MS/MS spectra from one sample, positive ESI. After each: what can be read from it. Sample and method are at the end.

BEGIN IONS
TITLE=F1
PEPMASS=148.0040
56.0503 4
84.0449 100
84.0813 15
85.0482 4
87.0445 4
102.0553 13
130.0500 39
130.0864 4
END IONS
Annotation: Ion formula probably C2H7NNaO3S+. The call may need more than this one scan. Some main peaks are unassigned, so the spectrum may be mixed. Retention time: 45 s.

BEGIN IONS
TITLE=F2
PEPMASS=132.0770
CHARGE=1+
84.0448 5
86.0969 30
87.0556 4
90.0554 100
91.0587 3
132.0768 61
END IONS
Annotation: Likely Creatine, CN(CC(=O)O)C(=N)N (C4H9N3O2, [M+H]+). Class: Carboxylic acids and derivatives. Confidence 0.89. Retention time: 36 s.
Fragment ions: 132.0768 C4H10N3O2+ (precursor) | 90.0554 C3H8NO2+ loss of CH2N2
Candidates for C4H9N3O2 [M+H]+, with the chance of each: 0.89 Creatine, CN(CC(=O)O)C(=N)N | 0.11 none of these

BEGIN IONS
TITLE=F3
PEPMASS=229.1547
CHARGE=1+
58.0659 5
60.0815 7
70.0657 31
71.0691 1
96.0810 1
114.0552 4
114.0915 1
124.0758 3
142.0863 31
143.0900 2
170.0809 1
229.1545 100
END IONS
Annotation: Likely Tmap, CC(C(=O)N1CCCC1C(=O)[O-])[N+](C)(C)C (C11H21N2O3, [M]+). Class: Carboxylic acids and derivatives. Confidence 0.70. Retention time: 26 s.
Fragment ions: 229.1545 C11H21N2O3+ (precursor) | 170.0809 C8H12NO3+ loss of C3H9N | 142.0863 C7H12NO2+ loss of C4H9NO | 124.0758 C7H10NO+ | 114.0915 C6H12NO+ | 114.0552 C5H8NO2+ | 70.0657 C4H8N+ pyrrolinium (proline/pyrrolidine immonium) | 60.0815 C3H10N+ protonated trimethylamine | 58.0659 C3H8N+
Candidates for C11H20N2O3 [M]+, with the chance of each: 0.70 Tmap, CC(C(=O)N1CCCC1C(=O)[O-])[N+](C)(C)C | 0.30 none of these

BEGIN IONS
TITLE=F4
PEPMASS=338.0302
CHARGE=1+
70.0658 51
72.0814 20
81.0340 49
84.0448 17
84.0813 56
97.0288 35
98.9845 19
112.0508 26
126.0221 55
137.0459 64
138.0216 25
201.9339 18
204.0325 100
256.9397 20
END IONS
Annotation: Fragments with one fitting formula: 112.0508 C4H6N3O+, 97.0288 C5H5O2+, 84.0813 C5H10N+, 84.0448 C4H6NO+, 81.0340 C5H5O+, 72.0814 C4H10N+, 70.0658 C4H8N+. No confident formula. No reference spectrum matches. Retention time: 36 s.

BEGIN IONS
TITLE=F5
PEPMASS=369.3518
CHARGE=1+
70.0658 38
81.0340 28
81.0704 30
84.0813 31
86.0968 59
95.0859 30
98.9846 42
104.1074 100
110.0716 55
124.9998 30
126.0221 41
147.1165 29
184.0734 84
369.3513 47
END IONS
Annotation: Fragments with one fitting formula: 147.1165 C11H15+, 104.1074 C5H14NO+, 95.0859 C7H11+, 86.0968 C5H12N+, 84.0813 C5H10N+, 81.0704 C6H9+, 81.0340 C5H5O+, 70.0658 C4H8N+. No confident formula. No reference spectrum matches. Retention time: 33 s.

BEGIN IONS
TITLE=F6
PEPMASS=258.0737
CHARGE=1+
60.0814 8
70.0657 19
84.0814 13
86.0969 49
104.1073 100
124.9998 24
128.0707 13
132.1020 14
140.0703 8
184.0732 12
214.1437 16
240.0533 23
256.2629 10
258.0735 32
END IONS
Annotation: Fragments with one fitting formula: 104.1073 C5H14NO+, 86.0969 C5H12N+, 84.0814 C5H10N+, 70.0657 C4H8N+, 60.0814 C3H10N+. Ranked ion formulas (unconfirmed): C7H17NO7P+, score 0.24. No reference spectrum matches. Retention time: 35 s.

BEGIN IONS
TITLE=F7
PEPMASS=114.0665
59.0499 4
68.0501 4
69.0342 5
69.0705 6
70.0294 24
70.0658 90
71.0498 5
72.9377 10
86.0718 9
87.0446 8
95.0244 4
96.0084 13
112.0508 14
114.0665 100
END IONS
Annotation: Ion formula probably C4H8N3O+. Retention time: 30 s.

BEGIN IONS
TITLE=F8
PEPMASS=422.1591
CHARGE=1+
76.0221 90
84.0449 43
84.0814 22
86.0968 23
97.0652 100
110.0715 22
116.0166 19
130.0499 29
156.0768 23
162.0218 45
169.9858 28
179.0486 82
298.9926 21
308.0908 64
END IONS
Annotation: C16H28N3O8S+; most likely C16H27N3O8S as [M+H]+. No structure assigned. Confidence 0.82. Retention time: 26 s.
Fragment ions: 308.0908 C10H18N3O6S+ | 179.0486 C5H11N2O3S+ | 156.0768 C6H10N3O2+ | 130.0499 C5H8NO3+ | 116.0166 C4H6NOS+ | 110.0715 C5H8N3+ | 97.0652 C6H9O+ | 86.0968 C5H12N+ | 84.0814 C5H10N+ | 84.0449 C4H6NO+ | 76.0221 C2H6NS+
Candidates for C16H27N3O8S [M+H]+, with the chance of each: 0.13 CCC(O)C(CC=O)SCC(NC(=O)CCC(N)C(=O)O)C(=O)NCC(=O)O (in silico) | 0.87 none of these

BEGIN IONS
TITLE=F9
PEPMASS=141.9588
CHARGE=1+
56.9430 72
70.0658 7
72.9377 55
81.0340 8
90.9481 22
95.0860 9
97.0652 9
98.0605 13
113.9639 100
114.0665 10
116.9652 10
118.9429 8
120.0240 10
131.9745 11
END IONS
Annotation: Likely iron adduct ion: FeC3H4NO2+. Confidence 0.97. Retention time: 45 s.

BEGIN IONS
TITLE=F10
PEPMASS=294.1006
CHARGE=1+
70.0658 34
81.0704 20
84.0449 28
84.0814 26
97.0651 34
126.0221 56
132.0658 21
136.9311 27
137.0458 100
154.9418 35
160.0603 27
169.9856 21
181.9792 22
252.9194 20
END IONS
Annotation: Fragments with one fitting formula: 132.0658 C5H10NO3+, 84.0814 C5H10N+, 84.0449 C4H6NO+, 81.0704 C6H9+, 70.0658 C4H8N+. No confident formula. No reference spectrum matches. Retention time: 48 s.

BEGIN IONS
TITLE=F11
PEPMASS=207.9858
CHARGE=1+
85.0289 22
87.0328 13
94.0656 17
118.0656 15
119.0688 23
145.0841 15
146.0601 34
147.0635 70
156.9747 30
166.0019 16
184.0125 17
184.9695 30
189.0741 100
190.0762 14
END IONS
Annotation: Likely inorganic or metal-containing ion. A better scan would help confirm this. Confidence 0.75. Retention time: 43 s.

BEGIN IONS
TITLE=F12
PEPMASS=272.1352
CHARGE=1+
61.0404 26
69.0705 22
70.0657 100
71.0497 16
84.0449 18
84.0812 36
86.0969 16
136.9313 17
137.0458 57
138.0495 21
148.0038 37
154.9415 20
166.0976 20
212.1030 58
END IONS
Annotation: Fragments with one fitting formula: 166.0976 C8H12N3O+, 71.0497 C4H7O+, 70.0657 C4H8N+, 69.0705 C5H9+. No confident formula. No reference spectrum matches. Retention time: 37 s.

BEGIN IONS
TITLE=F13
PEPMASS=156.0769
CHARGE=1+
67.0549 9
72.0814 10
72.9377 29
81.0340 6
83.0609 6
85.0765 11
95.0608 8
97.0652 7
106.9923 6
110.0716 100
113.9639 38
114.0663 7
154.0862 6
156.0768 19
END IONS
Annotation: Likely histidine, NC(Cc1c[nH]cn1)C(=O)O (C6H9N3O2, [M+H]+). Class: Carboxylic acids and derivatives. Confidence 0.81. Retention time: 45 s.
Fragment ions: 156.0768 C6H10N3O2+ (precursor) | 114.0663 C4H8N3O+ loss of C2H2O | 110.0716 C5H8N3+ histidine immonium | 95.0608 C5H7N2+ loss of CH3NO2 | 85.0765 C4H9N2+ loss of C2HNO2 | 83.0609 C4H7N2+ loss of C2H3NO2 | 81.0340 C5H5O+ loss of CH5N3O | 72.0814 C4H10N+ loss of C2N2O2 | 67.0549 C5H7+ loss of CH3N3O2
Candidates for C6H9N3O2 [M+H]+, with the chance of each: 0.81 histidine, NC(Cc1c[nH]cn1)C(=O)O | 0.19 none of these

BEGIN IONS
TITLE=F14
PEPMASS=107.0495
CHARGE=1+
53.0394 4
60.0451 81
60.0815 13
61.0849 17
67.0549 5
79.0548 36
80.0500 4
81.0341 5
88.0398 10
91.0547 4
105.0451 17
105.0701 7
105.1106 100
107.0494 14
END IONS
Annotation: Ion formula probably C7H7O+. May be an in-source fragment. Some main peaks are unassigned, so the spectrum may be mixed. Retention time: 36 s.

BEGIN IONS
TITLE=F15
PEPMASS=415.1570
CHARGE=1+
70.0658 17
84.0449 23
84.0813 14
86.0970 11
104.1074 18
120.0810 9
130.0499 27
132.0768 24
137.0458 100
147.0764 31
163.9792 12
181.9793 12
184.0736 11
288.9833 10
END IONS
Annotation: Fragments with one fitting formula: 147.0764 C5H11N2O3+, 130.0499 C5H8NO3+, 120.0810 C8H10N+, 104.1074 C5H14NO+, 86.0970 C5H12N+, 84.0813 C5H10N+, 84.0449 C4H6NO+, 70.0658 C4H8N+. Ranked ion formulas (unconfirmed): C15H23N6O8+, score 0.14. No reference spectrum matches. Retention time: 32 s.

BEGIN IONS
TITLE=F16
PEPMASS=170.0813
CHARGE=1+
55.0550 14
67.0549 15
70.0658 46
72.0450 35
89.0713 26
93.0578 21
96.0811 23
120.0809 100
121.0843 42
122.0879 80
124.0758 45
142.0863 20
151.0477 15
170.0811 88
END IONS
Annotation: Ion formula probably C8H12NO3+. Retention time: 31 s.

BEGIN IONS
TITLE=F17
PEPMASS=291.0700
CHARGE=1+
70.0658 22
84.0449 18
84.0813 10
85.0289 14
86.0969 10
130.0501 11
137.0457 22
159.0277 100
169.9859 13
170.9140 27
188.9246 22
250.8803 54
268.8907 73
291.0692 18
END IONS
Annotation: Likely Inosine, O=c1nc[nH]c2c1ncn2C1OC(CO)C(O)C1O (C10H12N4O5, [M+Na]+). Confidence 0.79. Retention time: 49 s.
Fragment ions: 291.0692 C10H12N4NaO5+ (precursor) | 159.0277 C5H4N4NaO+ | 130.0501 C5H8NO3+ | 85.0289 C4H5O2+ | 84.0813 C5H10N+ | 84.0449 C4H6NO+ | 70.0658 C4H8N+
Candidates for C10H12N4O5 [M+Na]+, with the chance of each: 0.79 Inosine, O=c1nc[nH]c2c1ncn2C1OC(CO)C(O)C1O | 0.21 none of these

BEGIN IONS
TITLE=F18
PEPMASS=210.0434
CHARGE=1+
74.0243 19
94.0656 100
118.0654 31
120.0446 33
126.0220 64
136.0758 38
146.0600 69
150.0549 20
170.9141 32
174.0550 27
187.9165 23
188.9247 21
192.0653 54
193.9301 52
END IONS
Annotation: Fragments with one fitting formula: 118.0654 C8H8N+, 94.0656 C6H8N+, 74.0243 C2H4NO2+. No confident formula. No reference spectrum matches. Retention time: 35 s.

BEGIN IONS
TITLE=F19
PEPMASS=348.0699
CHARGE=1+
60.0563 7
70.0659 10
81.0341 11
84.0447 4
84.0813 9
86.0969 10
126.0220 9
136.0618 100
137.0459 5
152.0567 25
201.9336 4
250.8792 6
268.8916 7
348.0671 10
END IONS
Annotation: [M+H]+ of C10H14N5O7P; best candidate, uncertain: adenosine 5'-monophosphate, Nc1ncnc2c1ncn2C1OC(COP(=O)(O)O)C(O)C1O. Class: Purine nucleotides. Confidence 0.62. Retention time: 48 s.
Fragment ions: 137.0459 C5H5N4O+ | 86.0969 C5H12N+ | 84.0813 C5H10N+ | 84.0447 C4H6NO+ | 81.0341 C5H5O+ | 70.0659 C4H8N+
Candidates for C10H14N5O7P [M+H]+, with the chance of each: 0.62 adenosine 5'-monophosphate, Nc1ncnc2c1ncn2C1OC(COP(=O)(O)O)C(O)C1O | 0.06 2'-Adenylic acid, Nc1ncnc2c1ncn2C1OC(CO)C(O)C1OP(=O)(O)O | 0.05 3'-AMP, Nc1ncnc2c1ncn2C1OC(CO)C(OP(=O)(O)O)C1O | 0.27 none of these

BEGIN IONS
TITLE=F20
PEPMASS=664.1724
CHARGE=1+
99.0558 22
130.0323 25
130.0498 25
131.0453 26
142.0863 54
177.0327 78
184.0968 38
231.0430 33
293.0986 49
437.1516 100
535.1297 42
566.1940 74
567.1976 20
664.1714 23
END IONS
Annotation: Neutral losses: C5H7NO3 to 535.1297. Fragments with one fitting formula: 130.0498 C5H8NO3+, 99.0558 C4H7N2O+. No confident formula. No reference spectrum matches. Retention time: 43 s.

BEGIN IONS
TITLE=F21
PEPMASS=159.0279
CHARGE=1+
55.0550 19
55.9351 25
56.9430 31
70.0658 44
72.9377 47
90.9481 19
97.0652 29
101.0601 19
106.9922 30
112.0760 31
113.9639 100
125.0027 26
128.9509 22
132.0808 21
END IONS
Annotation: Likely inorganic or metal-containing ion. A better scan would help confirm this. Confidence 0.78. Retention time: 34 s.

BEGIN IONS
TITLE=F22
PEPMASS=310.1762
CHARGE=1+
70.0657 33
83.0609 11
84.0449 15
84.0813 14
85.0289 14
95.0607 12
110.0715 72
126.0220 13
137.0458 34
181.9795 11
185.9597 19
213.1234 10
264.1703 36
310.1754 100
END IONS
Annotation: [M+H]+ of C15H23N3O4; a weak lead is Pro-Pro-Pro, O=C(O)C1CCCN1C(=O)C1CCCN1C(=O)C1CCCN1 or something close to it. Confidence 0.55. Retention time: 28 s.
Fragment ions: 310.1754 C15H24N3O4+ (precursor) | 264.1703 C14H22N3O2+ loss of CH2O2 | 213.1234 C10H17N2O3+ loss of C5H7NO | 110.0715 C5H8N3+ | 95.0607 C5H7N2+ | 85.0289 C4H5O2+ | 84.0813 C5H10N+ | 84.0449 C4H6NO+ | 83.0609 C4H7N2+ | 70.0657 C4H8N+
Candidates for C15H23N3O4 [M+H]+, with the chance of each: 0.55 Pro-Pro-Pro, O=C(O)C1CCCN1C(=O)C1CCCN1C(=O)C1CCCN1 | 0.45 none of these

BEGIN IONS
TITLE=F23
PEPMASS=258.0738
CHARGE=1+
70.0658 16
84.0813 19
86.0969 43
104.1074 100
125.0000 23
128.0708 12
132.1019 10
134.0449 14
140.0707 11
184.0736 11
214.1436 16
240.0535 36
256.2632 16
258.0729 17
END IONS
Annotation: Fragments with one fitting formula: 104.1074 C5H14NO+, 86.0969 C5H12N+, 84.0813 C5H10N+, 70.0658 C4H8N+. No confident formula. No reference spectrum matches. Retention time: 45 s.

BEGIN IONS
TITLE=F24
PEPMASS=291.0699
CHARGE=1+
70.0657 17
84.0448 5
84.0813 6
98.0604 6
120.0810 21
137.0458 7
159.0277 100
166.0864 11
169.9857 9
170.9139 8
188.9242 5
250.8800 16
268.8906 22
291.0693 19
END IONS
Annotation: Likely Inosine, O=c1nc[nH]c2c1ncn2C1OC(CO)C(O)C1O (C10H12N4O5, [M+Na]+). Class: Purine nucleosides. Confidence 0.80. Retention time: 38 s.
Fragment ions: 291.0693 C10H12N4NaO5+ (precursor) | 166.0864 C9H12NO2+ | 159.0277 C5H4N4NaO+ | 120.0810 C8H10N+ | 98.0604 C5H8NO+ | 84.0813 C5H10N+ | 84.0448 C4H6NO+ | 70.0657 C4H8N+
Candidates for C10H12N4O5 [M+Na]+, with the chance of each: 0.80 Inosine, O=c1nc[nH]c2c1ncn2C1OC(CO)C(O)C1O | 0.20 none of these

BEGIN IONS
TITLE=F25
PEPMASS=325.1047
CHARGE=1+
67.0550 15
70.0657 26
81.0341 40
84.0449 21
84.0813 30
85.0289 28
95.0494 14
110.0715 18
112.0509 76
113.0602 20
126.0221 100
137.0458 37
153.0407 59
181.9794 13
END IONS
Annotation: Fragments with one fitting formula: 113.0602 C6H9O2+, 110.0715 C5H8N3+, 85.0289 C4H5O2+, 84.0813 C5H10N+, 84.0449 C4H6NO+, 81.0341 C5H5O+, 70.0657 C4H8N+, 67.0550 C5H7+. No confident formula. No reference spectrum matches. Retention time: 46 s.

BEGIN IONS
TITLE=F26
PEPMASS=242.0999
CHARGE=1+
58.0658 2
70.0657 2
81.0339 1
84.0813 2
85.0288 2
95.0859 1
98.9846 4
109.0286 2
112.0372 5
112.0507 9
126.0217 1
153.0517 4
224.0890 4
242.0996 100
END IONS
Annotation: Likely pantothenic acid, CC(C)(CO)C(O)C(=O)NCCC(=O)O (C9H17NO5, [M+Na]+). This ion alone may not settle the call. Confidence 0.81. Retention time: 39 s.
Fragment ions: 242.0996 C9H17NNaO5+ (precursor) | 224.0890 C9H15NNaO4+ loss of H2O | 153.0517 C6H10NaO3+ loss of C3H7NO2 | 112.0372 C3H7NNaO2+ | 109.0286 C6H5O2+ | 95.0859 C7H11+ | 85.0288 C4H5O2+ | 84.0813 C5H10N+ | 81.0339 C5H5O+ | 70.0657 C4H8N+ | 58.0658 C3H8N+

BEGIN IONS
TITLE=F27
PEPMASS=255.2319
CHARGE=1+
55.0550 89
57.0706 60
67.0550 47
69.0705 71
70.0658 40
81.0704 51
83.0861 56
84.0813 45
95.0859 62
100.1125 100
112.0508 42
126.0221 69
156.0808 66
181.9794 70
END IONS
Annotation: Fragments with one fitting formula: 95.0859 C7H11+, 83.0861 C6H11+, 81.0704 C6H9+, 69.0705 C5H9+, 67.0550 C5H7+, 57.0706 C4H9+, 55.0550 C4H7+. No confident formula. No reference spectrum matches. Retention time: 46 s.

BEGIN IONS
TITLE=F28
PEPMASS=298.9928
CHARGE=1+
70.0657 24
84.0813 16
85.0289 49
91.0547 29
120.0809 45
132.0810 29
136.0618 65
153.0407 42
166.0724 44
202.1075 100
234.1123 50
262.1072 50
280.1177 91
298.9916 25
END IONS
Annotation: Fragments with one fitting formula: 91.0547 C7H7+, 85.0289 C4H5O2+, 84.0813 C5H10N+, 70.0657 C4H8N+. No confident formula. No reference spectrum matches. Retention time: 35 s.

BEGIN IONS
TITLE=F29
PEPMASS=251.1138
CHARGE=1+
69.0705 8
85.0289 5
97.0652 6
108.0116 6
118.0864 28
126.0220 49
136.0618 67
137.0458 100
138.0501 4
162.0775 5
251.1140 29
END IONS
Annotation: Ion formula probably C11H15N4O3+. The call may need more than this one scan. Confidence 0.61. Retention time: 31 s.
Fragment ions: 251.1140 C11H15N4O3+ (precursor) | 137.0458 C5H5N4O+ | 118.0864 C5H12NO2+ | 97.0652 C6H9O+ | 85.0289 C4H5O2+ | 69.0705 C5H9+

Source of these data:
Organism or sample type: Mus musculus
Acquired on: Q Exactive
Study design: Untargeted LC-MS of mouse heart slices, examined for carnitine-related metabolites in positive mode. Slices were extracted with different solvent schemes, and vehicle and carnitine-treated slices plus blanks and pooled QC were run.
Material: heart slices
Latitude and longitude as deposited: 35.19 N, 97.44 W
Method: C8 column, positive mode, Q Exactive
Extract: methanol-water (1:1)
Project: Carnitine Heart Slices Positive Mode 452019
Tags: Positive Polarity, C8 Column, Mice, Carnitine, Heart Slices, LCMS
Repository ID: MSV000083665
